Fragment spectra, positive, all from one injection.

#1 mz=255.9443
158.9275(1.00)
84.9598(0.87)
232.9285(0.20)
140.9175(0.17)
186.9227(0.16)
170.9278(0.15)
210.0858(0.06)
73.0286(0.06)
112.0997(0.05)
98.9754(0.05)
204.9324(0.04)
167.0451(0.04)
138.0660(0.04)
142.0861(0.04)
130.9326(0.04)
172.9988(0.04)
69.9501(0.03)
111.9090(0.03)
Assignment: Reads as inorganic or metal-containing ion. Confidence 0.80.

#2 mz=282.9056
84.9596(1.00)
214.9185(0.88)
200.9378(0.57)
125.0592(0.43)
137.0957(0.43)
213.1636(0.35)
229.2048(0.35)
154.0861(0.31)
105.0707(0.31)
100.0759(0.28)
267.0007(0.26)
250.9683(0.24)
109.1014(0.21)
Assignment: Unassigned.

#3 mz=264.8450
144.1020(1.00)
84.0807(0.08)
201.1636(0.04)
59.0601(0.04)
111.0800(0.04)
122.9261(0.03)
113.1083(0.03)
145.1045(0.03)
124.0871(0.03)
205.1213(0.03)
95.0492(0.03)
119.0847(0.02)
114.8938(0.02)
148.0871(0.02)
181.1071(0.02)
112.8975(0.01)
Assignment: No confident match or formula.

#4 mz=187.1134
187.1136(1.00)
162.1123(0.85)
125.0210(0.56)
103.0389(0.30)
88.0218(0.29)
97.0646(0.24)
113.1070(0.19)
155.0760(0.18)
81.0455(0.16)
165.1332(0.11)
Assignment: Small ions: 113.1070 C6H13N2+, 97.0646 C6H9O+.

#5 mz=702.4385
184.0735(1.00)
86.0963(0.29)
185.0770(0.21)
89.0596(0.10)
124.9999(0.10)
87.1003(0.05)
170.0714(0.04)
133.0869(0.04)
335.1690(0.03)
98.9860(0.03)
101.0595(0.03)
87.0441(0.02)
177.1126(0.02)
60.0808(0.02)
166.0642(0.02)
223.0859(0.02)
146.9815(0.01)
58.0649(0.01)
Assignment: Probably PC 28:4;O2, C36H64NO10P, as [M+H]+. Confidence 0.78.
Assigned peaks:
- 86.0963 = C5H12N+
- 124.9999 = C2H6O4P+
- 184.0735 = C5H15NO4P+

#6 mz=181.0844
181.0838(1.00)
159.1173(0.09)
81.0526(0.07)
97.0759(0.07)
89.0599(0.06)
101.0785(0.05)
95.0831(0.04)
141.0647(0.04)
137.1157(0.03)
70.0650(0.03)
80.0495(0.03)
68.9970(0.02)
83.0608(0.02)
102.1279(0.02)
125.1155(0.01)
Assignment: Precursor loses C3H2O3 to 95.0831. Small ions: 89.0599 C4H9O2+, 70.0650 C4H8N+. Commonly read as 89.0599 (polyethylene glycol unit), 70.0650 (proline immonium), though other structures fit.

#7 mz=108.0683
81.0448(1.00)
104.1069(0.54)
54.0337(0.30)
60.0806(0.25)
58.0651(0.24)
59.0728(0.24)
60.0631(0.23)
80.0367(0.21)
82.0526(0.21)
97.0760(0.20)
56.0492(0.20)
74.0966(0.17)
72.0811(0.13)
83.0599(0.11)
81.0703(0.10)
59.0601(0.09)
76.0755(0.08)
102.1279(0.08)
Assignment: Precursor loses C2H4 to 80.0367. Small ions: 81.0448 C4H5N2+, 54.0337 C3H4N+.

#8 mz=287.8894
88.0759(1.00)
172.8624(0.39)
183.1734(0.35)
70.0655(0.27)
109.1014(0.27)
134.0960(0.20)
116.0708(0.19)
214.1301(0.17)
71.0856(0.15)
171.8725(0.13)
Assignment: Small ions: 71.0856 C5H11+, 70.0655 C4H8N+. Commonly read as 70.0655 (proline immonium), though other structures fit.

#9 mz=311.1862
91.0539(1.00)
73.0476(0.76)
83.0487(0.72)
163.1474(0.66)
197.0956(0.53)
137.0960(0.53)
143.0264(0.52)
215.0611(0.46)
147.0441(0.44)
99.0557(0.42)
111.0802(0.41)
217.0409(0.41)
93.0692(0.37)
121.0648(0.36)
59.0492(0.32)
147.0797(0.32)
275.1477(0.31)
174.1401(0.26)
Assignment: Small ions: 163.1474 C12H19+, 137.0960 C9H13O+, 121.0648 C8H9O+, 111.0802 C7H11O+, 99.0557 C4H7N2O+, 93.0692 C7H9+, 91.0539 C7H7+, 59.0492 C3H7O+. Commonly read as 91.0539 (benzyl or tropylium), though other structures fit.

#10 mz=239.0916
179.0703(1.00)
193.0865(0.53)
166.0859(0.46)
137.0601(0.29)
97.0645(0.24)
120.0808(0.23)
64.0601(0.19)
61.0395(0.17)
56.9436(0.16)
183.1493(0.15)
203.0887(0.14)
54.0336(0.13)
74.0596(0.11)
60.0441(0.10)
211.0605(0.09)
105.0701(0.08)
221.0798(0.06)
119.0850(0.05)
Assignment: Precursor loses CH2O2 to 193.0865, C2H4O2 to 179.0703. Small ions: 137.0601 C8H9O2+, 120.0808 C8H10N+, 119.0850 C9H11+, 105.0701 C8H9+, 74.0596 C3H8NO+, 60.0441 C2H6NO+, 54.0336 C3H4N+. Commonly read as 120.0808 (phenylalanine immonium), though other structures fit.

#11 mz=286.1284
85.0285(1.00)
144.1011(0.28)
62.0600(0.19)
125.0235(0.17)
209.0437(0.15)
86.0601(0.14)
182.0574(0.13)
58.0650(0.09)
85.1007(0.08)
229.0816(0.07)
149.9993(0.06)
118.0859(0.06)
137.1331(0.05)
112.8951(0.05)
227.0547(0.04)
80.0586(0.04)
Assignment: C13H20NO6+; most likely C13H19NO6 as [M+H]+. No structure assigned. Confidence 0.80.
Assigned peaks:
- 58.0650 = C3H8N+
- 62.0600 = C2H8NO+
- 85.0285 = C4H5O2+
- 85.1007 = C6H13+
- 86.0601 = C4H8NO+
- 118.0859 = C5H12NO2+
- 125.0235 = C6H5O3+
- 137.1331 = C10H17+
- 144.1011 = C7H14NO2+
- 182.0574 = C9H10O4+•
- 209.0437 = C10H9O5+ loss of C3H11NO
- 227.0547 = C10H11O6+ loss of C3H9N
Chance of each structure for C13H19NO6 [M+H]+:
- 5-hydroxymethyl-2-furoylcarnitine, C[N+](C)(C)CC(CC(=O)[O-])OC(=O)c1ccc(CO)o1 25%
- not listed 75%

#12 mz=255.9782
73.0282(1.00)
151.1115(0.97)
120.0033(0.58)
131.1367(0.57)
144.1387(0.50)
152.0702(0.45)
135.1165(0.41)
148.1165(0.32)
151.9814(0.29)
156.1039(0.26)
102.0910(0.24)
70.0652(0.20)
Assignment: No confident match or formula.

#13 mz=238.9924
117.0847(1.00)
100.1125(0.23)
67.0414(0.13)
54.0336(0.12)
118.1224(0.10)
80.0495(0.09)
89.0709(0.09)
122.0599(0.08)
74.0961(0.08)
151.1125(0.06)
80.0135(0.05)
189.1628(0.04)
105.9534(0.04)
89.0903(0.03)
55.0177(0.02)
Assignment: Small ions: 80.0135 C4H2NO+.

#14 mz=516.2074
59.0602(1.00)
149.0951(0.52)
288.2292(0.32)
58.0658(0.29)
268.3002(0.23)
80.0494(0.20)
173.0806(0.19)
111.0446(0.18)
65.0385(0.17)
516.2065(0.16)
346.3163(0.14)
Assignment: Small ions: 111.0446 C6H7O2+, 80.0494 C5H6N+, 65.0385 C5H5+, 59.0602 C2H7N2+, 58.0658 C3H8N+.

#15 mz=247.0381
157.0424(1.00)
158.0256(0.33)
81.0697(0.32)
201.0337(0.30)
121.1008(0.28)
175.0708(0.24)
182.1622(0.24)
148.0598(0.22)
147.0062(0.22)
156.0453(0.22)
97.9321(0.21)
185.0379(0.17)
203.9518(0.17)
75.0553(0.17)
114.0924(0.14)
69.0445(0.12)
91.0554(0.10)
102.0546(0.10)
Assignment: Small ions: 102.0546 C4H8NO2+, 81.0697 C6H9+, 75.0553 C2H7N2O+, 69.0445 C3H5N2+.
